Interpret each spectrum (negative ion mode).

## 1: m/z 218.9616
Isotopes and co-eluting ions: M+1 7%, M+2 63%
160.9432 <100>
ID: Ion formula probably C8H5Cl2O3-. A better scan would help confirm this. Some main peaks are unassigned, so the spectrum may be mixed. Retention 2635 s. CE 35.

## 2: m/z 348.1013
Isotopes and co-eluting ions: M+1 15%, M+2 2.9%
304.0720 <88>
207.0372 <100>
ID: [M-H]- of C16H19N3O4S; a weak lead is Ampicillin, CC1(C)SC2C(NC(=O)C(N)c3ccccc3)C(=O)N2C1C(=O)O or something close to it. A better scan would help confirm this. Confidence 0.56. Retention 2635 s. CE 35.
Ranked candidates for C16H19N3O4S [M-H]-: Ampicillin, CC1(C)SC2C(NC(=O)C(N)c3ccccc3)C(=O)N2C1C(=O)O (0.56); CC1(C)SC2CN(NC(=O)Cc3ccccc3)C(=O)N2C1C(=O)O (0.06); Penicillin T, CC1(C)SC2C(NC(=O)Cc3ccc(N)cc3)C(=O)N2C1C(=O)O (0.06); cephradine, CC1=C(C(=O)O)N2C(=O)C(NC(=O)C(N)C3=CCC=CC3)C2SC1 (0.04); something else (0.28)

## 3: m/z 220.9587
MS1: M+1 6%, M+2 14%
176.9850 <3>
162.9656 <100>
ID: Ion formula probably C8H5Cl2O3-. What was isolated is the M+2 isotope of that ion. Retention 2636 s. CE 35.

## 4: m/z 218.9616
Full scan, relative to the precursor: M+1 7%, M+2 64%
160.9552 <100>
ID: [M-H]- of C8H6Cl2O3; a weak lead is 2,4-Dichlorophenoxyacetic acid, O=C(O)COc1ccc(Cl)cc1Cl or something close to it. Class: Benzene and substituted derivatives. Confidence 0.66. Retention 2637 s. CE 35.
Ranked candidates for C8H6Cl2O3 [M-H]-: 2,4-Dichlorophenoxyacetic acid, O=C(O)COc1ccc(Cl)cc1Cl (0.35); something else (0.65)
Fragment ions: 160.9552 C6H3Cl2O- (C2H2O2 lost)

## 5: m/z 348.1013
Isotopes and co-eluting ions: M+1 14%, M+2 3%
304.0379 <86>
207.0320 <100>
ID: [M-H]- of C16H19N3O4S; a weak lead is Ampicillin, CC1(C)SC2C(NC(=O)C(N)c3ccccc3)C(=O)N2C1C(=O)O or something close to it. A better scan would help confirm this. Confidence 0.56. Retention 2637 s. CE 35.
Ranked candidates for C16H19N3O4S [M-H]-: Ampicillin, CC1(C)SC2C(NC(=O)C(N)c3ccccc3)C(=O)N2C1C(=O)O (0.56); CC1(C)SC2CN(NC(=O)Cc3ccccc3)C(=O)N2C1C(=O)O (0.06); Penicillin T, CC1(C)SC2C(NC(=O)Cc3ccc(N)cc3)C(=O)N2C1C(=O)O (0.06); cephradine, CC1=C(C(=O)O)N2C(=O)C(NC(=O)C(N)C3=CCC=CC3)C2SC1 (0.04); something else (0.28)
Fragment ions: 304.0379 C13H10N3O4S- (C3H8 lost)

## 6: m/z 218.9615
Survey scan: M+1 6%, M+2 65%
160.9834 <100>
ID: The ion is C8H5Cl2O3-. A better scan would help confirm this. Some main peaks are unassigned, so the spectrum may be mixed. Retention 2638 s. CE 35.

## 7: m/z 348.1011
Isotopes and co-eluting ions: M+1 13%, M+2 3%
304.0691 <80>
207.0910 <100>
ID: [M-H]- of C16H19N3O4S; a weak lead is Ampicillin, CC1(C)SC2C(NC(=O)C(N)c3ccccc3)C(=O)N2C1C(=O)O or something close to it. A better scan would help confirm this. Confidence 0.56. Retention 2639 s. CE 35.
Ranked candidates for C16H19N3O4S [M-H]-: Ampicillin, CC1(C)SC2C(NC(=O)C(N)c3ccccc3)C(=O)N2C1C(=O)O (0.56); CC1(C)SC2CN(NC(=O)Cc3ccccc3)C(=O)N2C1C(=O)O (0.06); Penicillin T, CC1(C)SC2C(NC(=O)Cc3ccc(N)cc3)C(=O)N2C1C(=O)O (0.06); cephradine, CC1=C(C(=O)O)N2C(=O)C(NC(=O)C(N)C3=CCC=CC3)C2SC1 (0.04); something else (0.28)
Fragment ions: 207.0910 C14H11N2-

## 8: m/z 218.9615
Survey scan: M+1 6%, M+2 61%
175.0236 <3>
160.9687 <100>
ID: Ion formula probably C8H5Cl2O3-. Some main peaks are unassigned, so the spectrum may be mixed. Retention 2640 s. CE 35.

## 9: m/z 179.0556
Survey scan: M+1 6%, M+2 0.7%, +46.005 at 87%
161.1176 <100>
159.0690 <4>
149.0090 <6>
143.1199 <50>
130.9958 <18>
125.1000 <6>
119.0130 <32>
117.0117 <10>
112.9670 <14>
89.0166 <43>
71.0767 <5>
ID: Ion formula probably C6H11O6-. Another ion of the same compound would help confirm this. Some main peaks are unassigned, so the spectrum may be mixed. Retention 2641 s. CE 35.

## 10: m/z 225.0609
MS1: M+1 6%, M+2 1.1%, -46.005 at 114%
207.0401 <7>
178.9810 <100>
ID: Ion formula probably C7H13O8-. A better scan would help confirm this. Some main peaks are unassigned, so the spectrum may be mixed. Retention 2641 s. CE 35.

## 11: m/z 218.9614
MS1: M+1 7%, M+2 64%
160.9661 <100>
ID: Ion formula probably C8H5Cl2O3-. Some main peaks are unassigned, so the spectrum may be mixed. Retention 2642 s. CE 35.

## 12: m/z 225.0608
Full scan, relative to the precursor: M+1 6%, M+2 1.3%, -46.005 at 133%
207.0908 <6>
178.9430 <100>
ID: Ion formula probably C7H13O8-. Some main peaks are unassigned, so the spectrum may be mixed. Retention 2643 s. CE 35.

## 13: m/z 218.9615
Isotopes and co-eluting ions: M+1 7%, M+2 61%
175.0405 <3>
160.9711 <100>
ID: The ion is C8H5Cl2O3-. A better scan would help confirm this. Some main peaks are unassigned, so the spectrum may be mixed. Retention 2644 s. CE 35.

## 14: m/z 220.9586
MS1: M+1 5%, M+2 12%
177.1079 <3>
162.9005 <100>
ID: Ion formula probably C8H5Cl2O3-. What was isolated is the M+2 isotope of that ion. Retention 2645 s. CE 35.

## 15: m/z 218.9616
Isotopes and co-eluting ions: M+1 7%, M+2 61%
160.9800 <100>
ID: Ion formula probably C8H5Cl2O3-. A better scan would help confirm this. Some main peaks are unassigned, so the spectrum may be mixed. Retention 2646 s. CE 35.

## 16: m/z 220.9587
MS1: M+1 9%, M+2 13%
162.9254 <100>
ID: The ion is C8H5Cl2O3-. What was isolated is the M+2 isotope of that ion. Retention 2647 s. CE 35.

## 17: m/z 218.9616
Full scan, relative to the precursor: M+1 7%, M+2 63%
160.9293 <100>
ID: The ion is C8H5Cl2O3-. A better scan would help confirm this. Some main peaks are unassigned, so the spectrum may be mixed. Retention 2647 s. CE 35.

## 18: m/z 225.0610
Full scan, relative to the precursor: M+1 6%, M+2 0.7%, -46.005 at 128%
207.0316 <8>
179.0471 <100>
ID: Ion formula probably C7H13O8-. A better scan would help confirm this. Some main peaks are unassigned, so the spectrum may be mixed. Retention 2648 s. CE 35.

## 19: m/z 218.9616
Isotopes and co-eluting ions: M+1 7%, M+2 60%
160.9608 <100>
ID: The ion is C8H5Cl2O3-. Some main peaks are unassigned, so the spectrum may be mixed. Retention 2649 s. CE 35.

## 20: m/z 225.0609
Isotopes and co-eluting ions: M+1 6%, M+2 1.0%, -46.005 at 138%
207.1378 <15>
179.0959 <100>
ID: Ion formula probably C7H13O8-. A better scan would help confirm this. Some main peaks are unassigned, so the spectrum may be mixed. Retention 2650 s. CE 35.

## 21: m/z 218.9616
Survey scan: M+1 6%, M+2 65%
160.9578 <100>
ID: [M-H]- of C8H6Cl2O3; a weak lead is 2,4-Dichlorophenoxyacetic acid, O=C(O)COc1ccc(Cl)cc1Cl or something close to it. Confidence 0.66. Retention 2651 s. CE 35.
Ranked candidates for C8H6Cl2O3 [M-H]-: 2,4-Dichlorophenoxyacetic acid, O=C(O)COc1ccc(Cl)cc1Cl (0.32); something else (0.68)
Fragment ions: 160.9578 C6H3Cl2O- (C2H2O2 lost)

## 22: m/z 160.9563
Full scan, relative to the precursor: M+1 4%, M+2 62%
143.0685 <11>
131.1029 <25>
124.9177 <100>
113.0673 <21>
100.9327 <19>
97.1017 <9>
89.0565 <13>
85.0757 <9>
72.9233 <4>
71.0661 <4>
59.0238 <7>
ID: The ion is C6H3Cl2O-. A better scan would help confirm this. Some main peaks are unassigned, so the spectrum may be mixed. Retention 2652 s. CE 35.

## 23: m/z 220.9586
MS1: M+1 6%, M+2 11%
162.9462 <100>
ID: The ion is C8H5Cl2O3-. What was isolated is the M+2 isotope of that ion. Retention 2652 s. CE 35.

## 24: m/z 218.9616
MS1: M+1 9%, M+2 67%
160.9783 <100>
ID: Ion formula probably C8H5Cl2O3-. A better scan would help confirm this. Some main peaks are unassigned, so the spectrum may be mixed. Retention 2653 s. CE 35.

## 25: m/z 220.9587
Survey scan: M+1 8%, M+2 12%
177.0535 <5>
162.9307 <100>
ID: The ion is C8H5Cl2O3-. What was isolated is the M+2 isotope of that ion. Retention 2654 s. CE 35.

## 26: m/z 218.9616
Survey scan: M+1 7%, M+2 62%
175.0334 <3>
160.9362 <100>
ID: Ion formula probably C8H5Cl2O3-. Some main peaks are unassigned, so the spectrum may be mixed. Retention 2654 s. CE 35.

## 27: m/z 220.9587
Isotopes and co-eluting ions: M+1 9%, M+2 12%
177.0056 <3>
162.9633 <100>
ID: The ion is C8H5Cl2O3-. What was isolated is the M+2 isotope of that ion. Retention 2655 s. CE 35.

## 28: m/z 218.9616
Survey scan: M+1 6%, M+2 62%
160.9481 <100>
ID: Ion formula probably C8H5Cl2O3-. Some main peaks are unassigned, so the spectrum may be mixed. Retention 2656 s. CE 35.

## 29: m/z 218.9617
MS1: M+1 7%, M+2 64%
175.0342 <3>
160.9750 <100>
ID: Ion formula probably C8H5Cl2O3-. A better scan would help confirm this. Some main peaks are unassigned, so the spectrum may be mixed. Retention 2658 s. CE 35.

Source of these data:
Listed for the study as a whole: Jatropha curcas, blank sample
Mass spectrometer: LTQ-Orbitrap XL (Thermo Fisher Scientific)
Run details: tissue: fruit; dev stage: stage 3; isolate: KDRI2022_SE15_JC0003; organism: Jatropha curcas
Study: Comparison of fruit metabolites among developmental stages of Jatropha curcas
